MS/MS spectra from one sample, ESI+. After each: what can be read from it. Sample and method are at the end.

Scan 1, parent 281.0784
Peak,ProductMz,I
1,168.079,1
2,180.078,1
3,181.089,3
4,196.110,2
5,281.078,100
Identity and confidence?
Tentative composition C15H14NaO4+. This scan alone may not settle the call. tR 5.8 min.

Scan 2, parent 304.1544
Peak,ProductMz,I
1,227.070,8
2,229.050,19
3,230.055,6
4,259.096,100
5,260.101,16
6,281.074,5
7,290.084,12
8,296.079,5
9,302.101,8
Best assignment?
Tentative composition C17H22NO4+. (p = 0.73). tR 5.8 min.
Assigned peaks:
227.070 C14H11O3+ (C3H11NO lost)
259.096 C15H15O4+ (C2H7N lost)

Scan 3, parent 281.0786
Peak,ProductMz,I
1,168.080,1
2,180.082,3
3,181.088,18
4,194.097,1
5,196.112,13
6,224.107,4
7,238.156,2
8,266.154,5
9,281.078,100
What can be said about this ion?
Tentative composition C15H14NaO4+. This scan alone may not settle the call. tR 5.8 min.

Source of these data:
Source: Citrus sinensis
Mass spectrometer: maXis 4G
Preparation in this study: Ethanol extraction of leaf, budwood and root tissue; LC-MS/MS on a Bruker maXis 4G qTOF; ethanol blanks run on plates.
Material: Roots
Disease rating: 1
Extract: ethanol
Strain: Hamlin scion
Setting: orchard grove
Health: Survivor
Genotype: rootstock Swingle
Project: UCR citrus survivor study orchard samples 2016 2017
